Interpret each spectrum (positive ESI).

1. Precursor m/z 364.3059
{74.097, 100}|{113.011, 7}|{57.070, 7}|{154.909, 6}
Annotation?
Tentative composition C19H42NO5+. Estimated probability 0.78. RT 549 s.

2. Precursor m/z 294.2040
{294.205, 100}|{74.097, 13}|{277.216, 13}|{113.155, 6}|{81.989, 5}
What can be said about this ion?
The ion is C15H29NNaO3+. Another ion of the same compound would help confirm this. RT 552 s.

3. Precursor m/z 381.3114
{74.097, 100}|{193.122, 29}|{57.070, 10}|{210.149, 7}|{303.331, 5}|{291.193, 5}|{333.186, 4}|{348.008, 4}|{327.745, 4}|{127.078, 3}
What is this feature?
Tentative formulas, best first: C22H41N2O3+ (score 0.59, explains 40%). The first would be C22H40N2O3 as [M+H]+. Assuming C22H41N2O3+: main product ions: 210.149 C12H20NO2+, 193.122 C12H17O2+, 74.097 C4H12N+, 57.070 C4H9+. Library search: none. RT 556 s.

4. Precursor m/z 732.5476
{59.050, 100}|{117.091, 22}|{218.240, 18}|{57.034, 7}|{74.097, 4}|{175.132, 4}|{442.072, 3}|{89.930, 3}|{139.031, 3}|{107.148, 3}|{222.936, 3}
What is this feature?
Assigned ions: 117.091 C6H13O2+, 59.050 C3H7O+, 57.034 C3H5O+. Likely PPG (12), CC(O)COC(C)COC(C)COC(C)COC(C)COC(C)COC(C)COC(C)COC(C)COC(C)COC(C)COC(C)CO (C36H74O13, [M+NH4]+). Likely class: Organooxygen compounds. Estimated probability 0.86. RT 560 s.
Structure candidates for C36H74O13 [M+NH4]+, most likely first: 0.86 PPG (12), CC(O)COC(C)COC(C)COC(C)COC(C)COC(C)COC(C)COC(C)COC(C)COC(C)COC(C)COC(C)CO; 0.14 none of these

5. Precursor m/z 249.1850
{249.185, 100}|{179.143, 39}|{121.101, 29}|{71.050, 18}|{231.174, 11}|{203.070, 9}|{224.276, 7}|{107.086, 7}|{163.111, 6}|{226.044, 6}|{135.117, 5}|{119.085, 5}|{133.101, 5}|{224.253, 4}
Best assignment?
Mass differences fit H2O to 231.174. Ion C16H25O2+, likely [M+H]+ of C16H24O2; structure open. Estimated probability 0.88. RT 569 s.

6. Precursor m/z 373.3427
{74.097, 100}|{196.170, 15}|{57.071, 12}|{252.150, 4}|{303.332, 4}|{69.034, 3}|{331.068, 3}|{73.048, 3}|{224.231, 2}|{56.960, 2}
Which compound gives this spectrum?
Fragments: 196.170 C12H22NO+, 74.097 C4H12N+. Tentative composition C21H45N2O3+. Estimated probability 0.68. RT 576 s.

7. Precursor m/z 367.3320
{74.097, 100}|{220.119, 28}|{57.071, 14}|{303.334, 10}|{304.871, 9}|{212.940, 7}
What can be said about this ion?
The ion is C22H43N2O2+. A better scan would help confirm this. Estimated probability 0.92. RT 583 s.

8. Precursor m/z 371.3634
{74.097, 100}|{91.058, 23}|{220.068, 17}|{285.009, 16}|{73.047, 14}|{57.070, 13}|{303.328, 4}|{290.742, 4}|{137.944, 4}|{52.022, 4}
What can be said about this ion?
Peaks explained: 74.097 C4H12N+, 57.070 C4H9+. Tentative composition C22H47N2O2+. Estimated probability 0.78. RT 584 s.

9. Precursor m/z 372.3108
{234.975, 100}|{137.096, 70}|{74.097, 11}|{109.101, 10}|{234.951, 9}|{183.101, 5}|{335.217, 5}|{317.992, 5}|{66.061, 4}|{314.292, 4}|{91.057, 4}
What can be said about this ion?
Tentative composition C21H42NO4+. Much of the strong signal is not assigned to this ion. RT 588 s.

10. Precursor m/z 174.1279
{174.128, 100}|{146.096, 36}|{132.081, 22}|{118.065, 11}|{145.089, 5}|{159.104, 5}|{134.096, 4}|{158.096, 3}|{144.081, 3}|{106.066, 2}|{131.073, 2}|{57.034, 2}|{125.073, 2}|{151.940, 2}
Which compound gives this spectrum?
Mass differences fit C2H4 to 146.096, C3H6 to 132.081, C4H8 to 118.065. Likely 2,2,4-Trimethyl-1,2-dihydroquinoline, CC1=CC(C)(C)Nc2ccccc21 (C12H15N, [M+H]+). Estimated probability 0.83. RT 592 s.
Structure candidates for C12H15N [M+H]+, most likely first: 0.83 2,2,4-Trimethyl-1,2-dihydroquinoline, CC1=CC(C)(C)Nc2ccccc21; 0.17 none of these

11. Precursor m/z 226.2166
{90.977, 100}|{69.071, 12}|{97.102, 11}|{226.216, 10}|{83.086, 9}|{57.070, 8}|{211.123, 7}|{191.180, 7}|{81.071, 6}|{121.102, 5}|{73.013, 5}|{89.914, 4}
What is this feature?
Tentative composition C14H28NO+. Much of the strong signal is not assigned to this ion. RT 596 s.

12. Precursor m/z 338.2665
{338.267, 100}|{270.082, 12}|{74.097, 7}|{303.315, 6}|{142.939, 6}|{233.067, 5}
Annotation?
The ion is C18H37NNaO3+. Another ion of the same compound would help confirm this. RT 599 s.

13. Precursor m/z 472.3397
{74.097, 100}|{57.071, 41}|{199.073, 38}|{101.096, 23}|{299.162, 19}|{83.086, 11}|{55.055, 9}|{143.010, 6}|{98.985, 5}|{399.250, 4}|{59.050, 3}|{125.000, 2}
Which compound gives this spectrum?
Low-mass fragments fit 101.096 C6H13O+, 83.086 C6H11+, 74.097 C4H12N+. No formula scored well. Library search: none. RT 603 s.

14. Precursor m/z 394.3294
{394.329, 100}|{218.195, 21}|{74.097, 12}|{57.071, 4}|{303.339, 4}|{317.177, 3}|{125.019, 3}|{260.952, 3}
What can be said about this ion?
The ion is C22H45NNaO3+. Another ion of the same compound would help confirm this. RT 609 s.

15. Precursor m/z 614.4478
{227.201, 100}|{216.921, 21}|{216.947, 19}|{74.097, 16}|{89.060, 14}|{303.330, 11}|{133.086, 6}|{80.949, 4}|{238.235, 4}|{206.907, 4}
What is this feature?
[M+NH4]+ of C30H60O11; a weak lead is CCCCCCCCCCCC(=O)OCCOCCOCCOCCOCCOCCOCCOCCOCCO or something close to it. Likely class: Fatty Acyls. Estimated probability 0.65. RT 611 s.
Structure candidates for C30H60O11 [M+NH4]+, most likely first: 0.65 CCCCCCCCCCCC(=O)OCCOCCOCCOCCOCCOCCOCCOCCOCCO; 0.35 none of these

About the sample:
MS platform: Q Exactive
Method: LC-MS/MS positive mode, Q Exactive
Run type: blank
Study: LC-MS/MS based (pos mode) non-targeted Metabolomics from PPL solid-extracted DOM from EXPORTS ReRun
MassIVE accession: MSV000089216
